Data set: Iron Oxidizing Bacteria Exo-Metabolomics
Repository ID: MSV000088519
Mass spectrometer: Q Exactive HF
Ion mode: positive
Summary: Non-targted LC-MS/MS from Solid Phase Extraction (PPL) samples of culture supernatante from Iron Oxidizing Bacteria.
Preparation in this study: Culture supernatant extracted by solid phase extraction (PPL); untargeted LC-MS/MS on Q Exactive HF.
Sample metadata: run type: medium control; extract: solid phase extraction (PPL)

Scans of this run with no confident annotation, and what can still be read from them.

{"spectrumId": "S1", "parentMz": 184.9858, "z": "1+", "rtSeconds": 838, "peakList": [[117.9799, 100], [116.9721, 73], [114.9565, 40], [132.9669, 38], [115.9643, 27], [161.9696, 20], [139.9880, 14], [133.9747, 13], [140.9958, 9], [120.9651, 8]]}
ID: Likely inorganic or metal-containing ion. Confidence 0.80.

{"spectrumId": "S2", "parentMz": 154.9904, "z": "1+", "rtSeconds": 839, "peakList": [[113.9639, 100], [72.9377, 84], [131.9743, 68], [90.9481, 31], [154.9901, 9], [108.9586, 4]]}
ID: Likely inorganic or metal-containing ion. Confidence 0.80.

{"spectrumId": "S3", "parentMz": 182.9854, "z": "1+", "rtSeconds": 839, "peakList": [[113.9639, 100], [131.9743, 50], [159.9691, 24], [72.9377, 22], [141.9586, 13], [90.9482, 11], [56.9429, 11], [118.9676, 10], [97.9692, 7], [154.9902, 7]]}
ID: Likely inorganic or metal-containing ion. Confidence 0.80.

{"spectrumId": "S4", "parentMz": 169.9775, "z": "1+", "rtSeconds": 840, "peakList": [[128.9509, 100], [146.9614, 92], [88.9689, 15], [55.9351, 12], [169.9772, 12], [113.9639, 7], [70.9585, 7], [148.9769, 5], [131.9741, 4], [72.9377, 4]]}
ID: Likely inorganic or metal-containing ion. Confidence 0.80.

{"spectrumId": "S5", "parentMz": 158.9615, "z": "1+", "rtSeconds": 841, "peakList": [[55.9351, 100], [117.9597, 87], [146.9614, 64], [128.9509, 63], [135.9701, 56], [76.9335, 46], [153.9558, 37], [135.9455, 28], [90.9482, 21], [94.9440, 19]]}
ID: Likely inorganic or metal-containing ion. Confidence 0.80.

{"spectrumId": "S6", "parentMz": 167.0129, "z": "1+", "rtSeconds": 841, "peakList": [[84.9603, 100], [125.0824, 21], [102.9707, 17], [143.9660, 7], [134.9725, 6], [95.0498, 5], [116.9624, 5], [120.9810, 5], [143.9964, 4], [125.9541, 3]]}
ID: Likely inorganic or metal-containing ion. Confidence 0.80.

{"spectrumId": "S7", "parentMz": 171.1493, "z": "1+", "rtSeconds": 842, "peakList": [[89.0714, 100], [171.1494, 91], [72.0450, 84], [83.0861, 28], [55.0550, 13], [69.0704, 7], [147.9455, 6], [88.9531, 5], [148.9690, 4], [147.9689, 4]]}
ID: [M+H]+ of C9H18N2O; best candidate, uncertain: 3-Cyclohexyl-1,1-dimethylurea, CN(C)C(=O)NC1CCCCC1. Confidence 0.54.
Peak formulas, by exact mass: 55.0550: C4H7+; 69.0704: C5H9+; 72.0450: C3H6NO+ loss of C6H13N; 83.0861: C6H11+ loss of C3H8N2O; 89.0714: C3H9N2O+ loss of C6H10; 171.1494: C9H19N2O+ (precursor)
Structure candidates for C9H18N2O [M+H]+, most likely first: 3-Cyclohexyl-1,1-dimethylurea, CN(C)C(=O)NC1CCCCC1: 0.54; something else: 0.46

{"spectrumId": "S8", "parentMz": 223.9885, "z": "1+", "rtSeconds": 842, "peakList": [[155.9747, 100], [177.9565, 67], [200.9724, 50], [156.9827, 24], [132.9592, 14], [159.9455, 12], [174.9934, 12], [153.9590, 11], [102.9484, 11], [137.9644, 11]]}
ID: Likely inorganic or metal-containing ion. Confidence 0.80.

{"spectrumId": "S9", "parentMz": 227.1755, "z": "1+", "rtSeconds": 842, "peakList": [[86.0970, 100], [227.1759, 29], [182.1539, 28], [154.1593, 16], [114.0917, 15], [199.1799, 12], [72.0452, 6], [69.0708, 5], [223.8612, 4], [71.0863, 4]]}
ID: [M+H]+ of C12H22N2O2; a weak lead is Cyclo(L-leucyl-leucyl), CC(C)CC1NC(=O)C(CC(C)C)NC1=O or something close to it. Confidence 0.52.
Peak formulas, by exact mass: 69.0708: C5H9+; 72.0452: C3H6NO+; 86.0970: C5H12N+; 114.0917: C6H12NO+; 154.1593: C10H20N+ loss of C2H3NO2; 182.1539: C11H20NO+ loss of CH3NO; 227.1759: C12H23N2O2+ (precursor)
Structure candidates for C12H22N2O2 [M+H]+, most likely first: Cyclo(L-leucyl-leucyl), CC(C)CC1NC(=O)C(CC(C)C)NC1=O: 0.31; Cyclo-(Leu-Ile), CCC(C)C1N=C(O)C(CC(C)C)N=C1O: 0.04; something else: 0.65

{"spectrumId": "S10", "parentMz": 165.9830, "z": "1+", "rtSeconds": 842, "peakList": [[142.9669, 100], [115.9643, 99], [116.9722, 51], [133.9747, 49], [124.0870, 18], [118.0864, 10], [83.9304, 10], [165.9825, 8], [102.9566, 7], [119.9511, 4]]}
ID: Likely inorganic or metal-containing ion. Confidence 0.80.

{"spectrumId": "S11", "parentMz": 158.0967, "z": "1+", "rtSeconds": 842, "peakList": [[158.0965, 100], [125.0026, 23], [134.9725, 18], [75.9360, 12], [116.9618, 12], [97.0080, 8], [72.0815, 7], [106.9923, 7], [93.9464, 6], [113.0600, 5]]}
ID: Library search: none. Formula: undetermined.

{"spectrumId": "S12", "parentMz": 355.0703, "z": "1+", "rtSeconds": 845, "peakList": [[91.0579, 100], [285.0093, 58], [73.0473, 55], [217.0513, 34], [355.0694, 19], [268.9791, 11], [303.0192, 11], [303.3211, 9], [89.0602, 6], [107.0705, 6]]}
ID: Likely siloxane background ion. Confidence 0.95.

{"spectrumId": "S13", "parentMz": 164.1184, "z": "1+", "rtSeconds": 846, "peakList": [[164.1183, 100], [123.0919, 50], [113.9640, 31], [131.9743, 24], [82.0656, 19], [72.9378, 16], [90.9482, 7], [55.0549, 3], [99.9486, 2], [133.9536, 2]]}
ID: Best ion formula, uncertain: C9H14N3+. This spectrum alone may not be enough to confirm it.

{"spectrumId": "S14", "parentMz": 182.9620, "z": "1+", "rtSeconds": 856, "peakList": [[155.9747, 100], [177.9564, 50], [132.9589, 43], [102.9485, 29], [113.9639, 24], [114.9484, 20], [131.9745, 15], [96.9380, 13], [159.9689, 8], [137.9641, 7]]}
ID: Likely inorganic or metal-containing ion. Confidence 0.80.

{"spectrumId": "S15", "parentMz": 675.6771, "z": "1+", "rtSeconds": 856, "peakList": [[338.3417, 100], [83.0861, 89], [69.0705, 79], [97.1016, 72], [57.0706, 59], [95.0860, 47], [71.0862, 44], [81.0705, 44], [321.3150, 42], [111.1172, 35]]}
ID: The ion is C44H87N2O2+. Class: Fatty Acyls. Confidence 0.99.
Peak formulas, by exact mass: 57.0706: C4H9+; 69.0705: C5H9+; 71.0862: C5H11+; 81.0705: C6H9+; 83.0861: C6H11+; 95.0860: C7H11+; 97.1016: C7H13+; 111.1172: C8H15+

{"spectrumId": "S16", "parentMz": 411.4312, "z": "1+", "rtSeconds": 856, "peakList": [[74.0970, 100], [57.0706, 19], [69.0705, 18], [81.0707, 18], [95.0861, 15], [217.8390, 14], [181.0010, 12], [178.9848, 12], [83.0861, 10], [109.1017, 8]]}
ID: Ion C26H55N2O+, likely [M+NH4]+ of C26H51NO; structure open. Confidence 0.73.
Peak formulas, by exact mass: 57.0706: C4H9+; 69.0705: C5H9+; 74.0970: C4H12N+; 81.0707: C6H9+; 83.0861: C6H11+; 95.0861: C7H11+; 109.1017: C8H13+

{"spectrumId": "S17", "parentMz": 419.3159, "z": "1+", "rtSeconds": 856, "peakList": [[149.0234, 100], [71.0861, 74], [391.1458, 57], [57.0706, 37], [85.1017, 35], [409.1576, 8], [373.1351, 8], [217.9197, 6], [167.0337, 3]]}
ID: Ion C26H43O4+, likely [M+H]+ of C26H42O4; structure open. Class: Benzene and substituted derivatives. Confidence 0.95.
Peak formulas, by exact mass: 57.0706: C4H9+; 71.0861: C5H11+; 85.1017: C6H13+; 149.0234: C8H5O3+
Structure candidates for C26H42O4 [M+H]+, most likely first: Diisononyl phthalate, CC(C)CCCCCCOC(=O)c1ccccc1C(=O)OCCCCCCC(C)C: 0.30; Bis(3,5,5-trimethylhexyl) phthalate, CC(CCOC(=O)c1ccccc1C(=O)OCCC(C)CC(C)(C)C)CC(C)(C)C: 0.05; bis(2,4-dimethylheptyl) benzene-1,2-dicarboxylate, CCCC(C)CC(C)COC(=O)c1ccccc1C(=O)OCC(C)CC(C)CCC: 0.03; something else: 0.62

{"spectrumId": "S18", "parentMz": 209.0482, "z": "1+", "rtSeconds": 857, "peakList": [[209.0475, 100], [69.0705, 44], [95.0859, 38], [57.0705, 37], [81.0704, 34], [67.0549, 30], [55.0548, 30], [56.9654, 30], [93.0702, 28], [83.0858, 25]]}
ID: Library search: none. Formula: undetermined. Low-mass fragments fit 93.0702 C7H9+, 83.0858 C6H11+, 81.0704 C6H9+, 69.0705 C5H9+, 67.0549 C5H7+, 57.0705 C4H9+, 55.0548 C4H7+.

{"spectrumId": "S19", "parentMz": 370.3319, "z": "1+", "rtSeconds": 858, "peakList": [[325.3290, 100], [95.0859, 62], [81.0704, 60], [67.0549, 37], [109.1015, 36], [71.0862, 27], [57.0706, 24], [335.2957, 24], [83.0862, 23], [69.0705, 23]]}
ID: Ion C22H44NO3+, likely [M+H]+ of C22H43NO3; structure open. Confidence 0.77.
Peak formulas, by exact mass: 57.0706: C4H9+; 67.0549: C5H7+; 69.0705: C5H9+; 71.0862: C5H11+; 81.0704: C6H9+; 83.0862: C6H11+; 95.0859: C7H11+; 109.1015: C8H13+; 335.2957: C22H39O2+ loss of H2O + NH3

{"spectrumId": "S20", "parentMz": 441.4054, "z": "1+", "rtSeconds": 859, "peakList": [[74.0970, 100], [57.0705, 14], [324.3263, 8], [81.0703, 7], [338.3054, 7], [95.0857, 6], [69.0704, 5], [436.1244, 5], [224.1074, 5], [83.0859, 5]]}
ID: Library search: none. Tentative formulas, best first: C26H53N2O3+, score 0.67. If right, neutral C26H52N2O3, [M+H]+. If C26H53N2O3+: fragment formulas: 324.3263 C21H42NO+, 95.0857 C7H11+, 83.0859 C6H11+, 81.0703 C6H9+, 74.0970 C4H12N+, 69.0704 C5H9+, 57.0705 C4H9+.

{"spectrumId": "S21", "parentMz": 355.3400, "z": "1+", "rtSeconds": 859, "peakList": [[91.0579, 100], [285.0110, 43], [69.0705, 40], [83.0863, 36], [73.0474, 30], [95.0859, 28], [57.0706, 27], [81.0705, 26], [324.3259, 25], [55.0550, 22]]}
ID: The ion is C22H44NO2+. What was isolated is the M+1 isotope of that ion.

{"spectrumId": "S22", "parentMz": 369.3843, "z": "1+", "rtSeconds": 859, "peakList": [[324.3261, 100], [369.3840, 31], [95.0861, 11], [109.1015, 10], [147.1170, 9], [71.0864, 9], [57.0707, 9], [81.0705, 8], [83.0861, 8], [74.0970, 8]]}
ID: Ion C23H49N2O+, likely [M+H]+ of C23H48N2O; structure open.

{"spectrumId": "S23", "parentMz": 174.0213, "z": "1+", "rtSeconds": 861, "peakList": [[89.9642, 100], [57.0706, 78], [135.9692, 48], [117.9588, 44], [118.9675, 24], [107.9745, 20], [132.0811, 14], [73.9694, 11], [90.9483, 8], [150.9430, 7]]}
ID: Likely inorganic or metal-containing ion. Confidence 0.80.

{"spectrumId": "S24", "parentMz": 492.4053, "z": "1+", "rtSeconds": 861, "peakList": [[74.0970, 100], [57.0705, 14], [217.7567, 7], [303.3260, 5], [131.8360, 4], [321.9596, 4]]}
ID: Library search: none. Tentative formulas, best first: C30H54NO4+, score 0.63. If right, neutral C30H53NO4, [M+H]+. If C30H54NO4+: assigned ions: 74.0970 C4H12N+, 57.0705 C4H9+.

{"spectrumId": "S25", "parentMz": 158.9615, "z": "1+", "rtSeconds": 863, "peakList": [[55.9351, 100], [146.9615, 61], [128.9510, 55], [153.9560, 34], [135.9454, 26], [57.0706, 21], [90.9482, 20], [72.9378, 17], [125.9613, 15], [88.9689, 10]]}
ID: Likely inorganic or metal-containing ion. Confidence 0.80.

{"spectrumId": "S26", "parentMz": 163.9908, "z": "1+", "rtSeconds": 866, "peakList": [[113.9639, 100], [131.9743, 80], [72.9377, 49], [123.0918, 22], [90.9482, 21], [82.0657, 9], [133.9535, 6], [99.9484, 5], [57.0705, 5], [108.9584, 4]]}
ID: Likely inorganic or metal-containing ion. Confidence 0.80.

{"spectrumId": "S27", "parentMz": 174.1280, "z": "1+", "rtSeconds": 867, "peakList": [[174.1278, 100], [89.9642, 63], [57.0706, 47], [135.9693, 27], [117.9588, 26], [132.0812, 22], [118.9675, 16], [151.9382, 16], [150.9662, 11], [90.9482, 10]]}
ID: Ion C12H16N+, likely [M+H]+ of C12H15N; structure open.

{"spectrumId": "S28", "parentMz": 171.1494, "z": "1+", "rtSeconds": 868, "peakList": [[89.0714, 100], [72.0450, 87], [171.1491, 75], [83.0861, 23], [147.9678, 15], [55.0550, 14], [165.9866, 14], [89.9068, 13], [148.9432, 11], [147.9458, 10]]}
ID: Ion C9H19N2O+, likely [M+H]+ of C9H18N2O; structure open. Confidence 0.88.
Peak formulas, by exact mass: 55.0550: C4H7+; 72.0450: C3H6NO+ loss of C6H13N; 83.0861: C6H11+ loss of C3H8N2O; 89.0714: C3H9N2O+ loss of C6H10; 171.1491: C9H19N2O+ (precursor)

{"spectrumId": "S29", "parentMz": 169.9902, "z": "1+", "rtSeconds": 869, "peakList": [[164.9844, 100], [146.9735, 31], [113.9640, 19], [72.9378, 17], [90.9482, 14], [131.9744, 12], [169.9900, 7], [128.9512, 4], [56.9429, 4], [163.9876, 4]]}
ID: Likely inorganic or metal-containing ion. Confidence 0.80.

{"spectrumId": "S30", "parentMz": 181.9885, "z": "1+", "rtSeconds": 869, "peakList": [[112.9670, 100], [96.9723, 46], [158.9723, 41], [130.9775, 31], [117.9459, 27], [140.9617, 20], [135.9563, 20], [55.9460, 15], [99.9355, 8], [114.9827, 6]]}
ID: Likely inorganic or metal-containing ion. Confidence 0.80.

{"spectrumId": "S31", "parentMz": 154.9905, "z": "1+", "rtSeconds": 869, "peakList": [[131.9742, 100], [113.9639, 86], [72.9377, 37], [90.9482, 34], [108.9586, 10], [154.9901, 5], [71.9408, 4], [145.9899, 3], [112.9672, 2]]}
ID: Likely inorganic or metal-containing ion. Confidence 0.80.

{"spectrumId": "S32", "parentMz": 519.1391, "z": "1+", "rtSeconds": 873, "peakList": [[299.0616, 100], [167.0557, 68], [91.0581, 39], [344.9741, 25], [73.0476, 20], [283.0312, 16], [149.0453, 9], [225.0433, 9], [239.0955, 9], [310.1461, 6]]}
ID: Likely siloxane background ion. Confidence 0.95.

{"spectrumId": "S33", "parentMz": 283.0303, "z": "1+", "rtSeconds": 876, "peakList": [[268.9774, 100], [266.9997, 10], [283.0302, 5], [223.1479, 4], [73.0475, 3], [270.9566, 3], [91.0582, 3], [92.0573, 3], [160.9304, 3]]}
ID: Likely inorganic or metal-containing ion. Confidence 0.80.

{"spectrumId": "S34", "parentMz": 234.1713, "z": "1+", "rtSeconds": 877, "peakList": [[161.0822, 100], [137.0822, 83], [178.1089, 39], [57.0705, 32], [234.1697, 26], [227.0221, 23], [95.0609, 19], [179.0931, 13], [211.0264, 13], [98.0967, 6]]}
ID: Ion C12H20N5+, likely [M+H]+ of C12H19N5; structure open. Confidence 0.75.
Peak formulas, by exact mass: 57.0705: C4H9+; 95.0609: C5H7N2+; 98.0967: C6H12N+; 137.0822: C6H9N4+ loss of C6H11N; 161.0822: C8H9N4+ loss of C4H11N; 178.1089: C8H12N5+ loss of C4H8; 234.1697: C12H20N5+ (precursor)
